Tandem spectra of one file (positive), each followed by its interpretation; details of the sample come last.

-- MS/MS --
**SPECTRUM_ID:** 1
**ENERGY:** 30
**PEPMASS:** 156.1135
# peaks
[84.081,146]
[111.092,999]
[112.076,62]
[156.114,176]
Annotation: Ion C7H14N3O+, likely [M+H]+ of C7H13N3O; structure open. Class: Carboxylic acids and derivatives. Confidence 0.71. RT = 7.2 min.
Fragment ions: 84.081: C5H10N+ loss of C2H4N2O; 111.092: C6H11N2+ loss of CH3NO; 112.076: C6H10NO+ loss of CH4N2; 156.114: C7H14N3O+ (precursor)

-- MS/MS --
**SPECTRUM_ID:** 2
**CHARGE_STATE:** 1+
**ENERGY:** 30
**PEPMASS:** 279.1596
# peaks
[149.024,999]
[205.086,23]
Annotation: [M+H]+ of C16H22O4; a weak lead is Dibutyl phthalate, CCCCOC(=O)c1ccccc1C(=O)OCCCC or something close to it. Class: Benzene and substituted derivatives. Confidence 0.63. RT = 7.2 min.
Fragment ions: 149.024: C8H5O3+
Possible structures for C16H22O4 [M+H]+ (probability): Dibutyl phthalate, CCCCOC(=O)c1ccccc1C(=O)OCCCC 0.48; Diisobutyl phthalate, CC(C)COC(=O)c1ccccc1C(=O)OCC(C)C 0.07; Octyl hydrogen phthalate, CCCCCCCCOC(=O)c1ccccc1C(=O)O 0.06; other 0.39

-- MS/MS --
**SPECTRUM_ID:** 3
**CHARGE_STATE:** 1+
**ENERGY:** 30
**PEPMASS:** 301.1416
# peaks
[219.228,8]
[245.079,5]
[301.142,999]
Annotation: Ion formula probably C16H22NaO4+. A better scan would help confirm this. RT = 7.2 min

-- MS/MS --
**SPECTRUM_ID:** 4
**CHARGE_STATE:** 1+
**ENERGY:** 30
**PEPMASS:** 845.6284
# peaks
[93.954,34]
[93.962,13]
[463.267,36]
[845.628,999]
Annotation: [M+Na]+ of C52H86O7; probably CCC=CCC=CCC=CCCCCCCCC(=O)OCC1OC(OC2CCC3(C)C(=CCC4C3CCC3(C)C(C(C)CCC(C)C(C)C)CCC43)C2)C(O)C(O)C1O or a near isomer. RT = 7.2 min

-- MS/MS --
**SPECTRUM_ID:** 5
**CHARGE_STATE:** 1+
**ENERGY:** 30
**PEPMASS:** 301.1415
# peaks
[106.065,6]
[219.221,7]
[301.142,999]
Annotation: The ion is C16H22NaO4+. Another ion of the same compound would help confirm this. RT = 7.2 min

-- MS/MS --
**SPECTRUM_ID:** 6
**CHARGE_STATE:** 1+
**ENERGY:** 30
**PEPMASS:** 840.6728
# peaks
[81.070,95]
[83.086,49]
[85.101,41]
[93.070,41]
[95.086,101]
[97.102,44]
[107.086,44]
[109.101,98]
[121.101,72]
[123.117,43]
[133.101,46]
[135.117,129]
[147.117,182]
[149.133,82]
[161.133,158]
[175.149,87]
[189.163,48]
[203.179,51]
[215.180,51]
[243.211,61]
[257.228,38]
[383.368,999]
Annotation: Ion C52H90NO7+, likely [M+NH4]+ of C52H86O7; structure open. Confidence 0.80. RT = 7.2 min.
Fragment ions: 81.070: C6H9+; 83.086: C6H11+; 85.101: C6H13+; 93.070: C7H9+; 95.086: C7H11+; 97.102: C7H13+; 107.086: C8H11+; 109.101: C8H13+; 121.101: C9H13+; 123.117: C9H15+; 133.101: C10H13+; 135.117: C10H15+; 147.117: C11H15+; 149.133: C11H17+; 161.133: C12H17+; 175.149: C13H19+; 189.163: C14H21+; 203.179: C15H23+; 215.180: C16H23+; 243.211: C18H27+; 383.368: C28H47+
Possible structures for C52H86O7 [M+NH4]+ (probability): CCCCCC=CCC=CCC=CCCCCC(=O)OCC1OC(OC2CCC3(C)C(=CCC4C3CCC3(C)C(C(C)CCC(C)C(C)C)CCC43)C2)C(O)C(O)C1O (in silico) 0.15; other 0.85

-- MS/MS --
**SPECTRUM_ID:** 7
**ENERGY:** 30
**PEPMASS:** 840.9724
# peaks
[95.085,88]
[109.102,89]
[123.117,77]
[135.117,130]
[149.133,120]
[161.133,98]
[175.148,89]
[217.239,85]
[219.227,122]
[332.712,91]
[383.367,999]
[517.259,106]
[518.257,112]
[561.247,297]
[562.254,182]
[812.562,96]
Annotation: Low-mass fragments fit 161.133 C12H17+, 149.133 C11H17+, 135.117 C10H15+, 123.117 C9H15+, 109.102 C8H13+. No formula scored well. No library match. RT = 7.2 min

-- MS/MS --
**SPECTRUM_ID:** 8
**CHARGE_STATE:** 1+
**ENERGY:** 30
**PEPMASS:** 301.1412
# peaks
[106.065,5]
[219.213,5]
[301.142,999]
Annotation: The ion is C16H22NaO4+. Another ion of the same compound would help confirm this. RT = 7.3 min

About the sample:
Organism or sample type: Arabidopsis thaliana
MS platform: Thermo Q Exactive HF hybrid Orbitrap
Sample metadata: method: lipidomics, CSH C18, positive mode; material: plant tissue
Study: Arabidopsis Nit1 knockout metabolomics
Accession: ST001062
